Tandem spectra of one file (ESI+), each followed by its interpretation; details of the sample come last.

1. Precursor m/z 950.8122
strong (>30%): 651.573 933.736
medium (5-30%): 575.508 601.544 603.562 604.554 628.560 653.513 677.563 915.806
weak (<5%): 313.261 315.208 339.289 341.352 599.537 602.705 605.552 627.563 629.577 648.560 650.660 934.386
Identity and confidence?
Composition C61H108NO6+; not identified further. A better scan would help confirm this. Retention time: 27.4 min.

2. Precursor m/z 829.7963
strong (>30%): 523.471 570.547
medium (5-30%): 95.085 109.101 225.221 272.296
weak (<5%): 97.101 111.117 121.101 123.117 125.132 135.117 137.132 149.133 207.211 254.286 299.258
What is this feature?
Small ions: 109.101 C8H13+, 95.085 C7H11+. No confident formula. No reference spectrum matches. Retention time: 27.5 min.

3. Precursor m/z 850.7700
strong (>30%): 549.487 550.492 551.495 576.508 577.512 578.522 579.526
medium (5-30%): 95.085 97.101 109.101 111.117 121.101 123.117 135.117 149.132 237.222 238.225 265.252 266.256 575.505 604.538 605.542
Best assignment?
Small ions: 149.132 C11H17+, 135.117 C10H15+, 123.117 C9H15+, 121.101 C9H13+, 111.117 C8H15+, 109.101 C8H13+, 97.101 C7H13+, 95.085 C7H11+. No confident formula. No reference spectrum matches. Retention time: 27.6 min.

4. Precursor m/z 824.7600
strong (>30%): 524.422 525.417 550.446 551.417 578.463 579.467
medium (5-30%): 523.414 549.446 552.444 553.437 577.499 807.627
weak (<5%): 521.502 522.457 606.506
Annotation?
Tentative composition C51H100NO6+. The selected precursor is its M+2 isotope peak. Retention time: 27.6 min.

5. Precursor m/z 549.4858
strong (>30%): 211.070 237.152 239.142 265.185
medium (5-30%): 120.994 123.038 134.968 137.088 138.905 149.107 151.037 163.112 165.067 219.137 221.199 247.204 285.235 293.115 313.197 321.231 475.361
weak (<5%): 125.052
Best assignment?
Composition C35H65O4+; not identified further. A better scan would help confirm this. Much of the strong signal is not assigned to this ion. Retention time: 27.6 min.

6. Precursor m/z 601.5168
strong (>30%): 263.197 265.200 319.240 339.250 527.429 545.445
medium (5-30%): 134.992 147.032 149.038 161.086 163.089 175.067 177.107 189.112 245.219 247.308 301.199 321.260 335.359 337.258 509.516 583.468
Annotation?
Tentative composition C39H69O4+. A better scan would help confirm this. Much of the strong signal is not assigned to this ion. Retention time: 27.7 min.

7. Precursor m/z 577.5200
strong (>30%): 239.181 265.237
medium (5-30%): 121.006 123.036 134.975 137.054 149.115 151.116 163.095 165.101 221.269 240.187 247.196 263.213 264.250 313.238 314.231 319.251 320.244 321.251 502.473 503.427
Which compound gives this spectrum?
Composition C37H69O4+; not identified further. A better scan would help confirm this. Much of the strong signal is not assigned to this ion. Retention time: 27.7 min.

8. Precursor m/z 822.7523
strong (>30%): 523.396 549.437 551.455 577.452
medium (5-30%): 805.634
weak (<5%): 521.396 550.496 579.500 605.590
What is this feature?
Tentative composition C51H100NO6+. Much of the strong signal is not assigned to this ion. Retention time: 27.7 min.

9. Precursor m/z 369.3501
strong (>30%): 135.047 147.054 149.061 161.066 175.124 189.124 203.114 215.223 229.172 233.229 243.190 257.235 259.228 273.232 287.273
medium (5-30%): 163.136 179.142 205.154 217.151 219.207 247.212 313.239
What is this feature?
Composition C27H45+; not identified further. A better scan would help confirm this. Much of the strong signal is not assigned to this ion. Retention time: 27.7 min.

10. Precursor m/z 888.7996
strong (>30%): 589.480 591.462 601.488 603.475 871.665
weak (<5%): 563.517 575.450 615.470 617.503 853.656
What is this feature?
C56H106NO6+; most likely C56H102O6 as [M+NH4]+. No structure assigned. Retention time: 27.8 min.
Fragment ions: 589.480 = C37H65O5+; 591.462 = C36H63O6+

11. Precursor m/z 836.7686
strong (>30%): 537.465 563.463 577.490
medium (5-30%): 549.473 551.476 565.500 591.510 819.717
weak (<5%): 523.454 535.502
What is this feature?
Tentative composition C52H102NO6+. Much of the strong signal is not assigned to this ion. Retention time: 27.8 min.

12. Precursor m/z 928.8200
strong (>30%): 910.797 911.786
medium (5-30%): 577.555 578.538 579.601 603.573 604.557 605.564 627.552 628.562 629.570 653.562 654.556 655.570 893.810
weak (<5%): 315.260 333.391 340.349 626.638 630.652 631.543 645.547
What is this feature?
Composition C59H108NO6+; not identified further. The selected precursor is its M+2 isotope peak. Retention time: 27.9 min.

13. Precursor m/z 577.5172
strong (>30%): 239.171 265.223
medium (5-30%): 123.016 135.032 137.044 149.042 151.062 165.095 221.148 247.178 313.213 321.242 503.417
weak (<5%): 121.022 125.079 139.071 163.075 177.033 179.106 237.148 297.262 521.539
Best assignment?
Tentative composition C37H69O4+. A better scan would help confirm this. Much of the strong signal is not assigned to this ion. Retention time: 28.0 min.

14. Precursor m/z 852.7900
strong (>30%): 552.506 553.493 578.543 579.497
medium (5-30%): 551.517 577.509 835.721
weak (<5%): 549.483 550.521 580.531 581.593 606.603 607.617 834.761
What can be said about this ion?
Tentative composition C53H104NO6+. The selected precursor is its M+2 isotope peak. Retention time: 28.0 min.

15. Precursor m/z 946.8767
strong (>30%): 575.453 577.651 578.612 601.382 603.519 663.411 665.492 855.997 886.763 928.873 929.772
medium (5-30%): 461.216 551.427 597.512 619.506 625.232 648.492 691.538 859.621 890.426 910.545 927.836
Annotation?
Tentative composition C60H116NO6+. Retention time: 28.1 min.

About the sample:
Acquired on: LTQ Velos ETD
Study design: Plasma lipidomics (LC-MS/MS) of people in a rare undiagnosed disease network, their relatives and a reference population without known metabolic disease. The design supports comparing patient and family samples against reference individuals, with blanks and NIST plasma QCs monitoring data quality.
Method: LC-MS/MS lipidomics positive mode
Run type: pooled QC
Title: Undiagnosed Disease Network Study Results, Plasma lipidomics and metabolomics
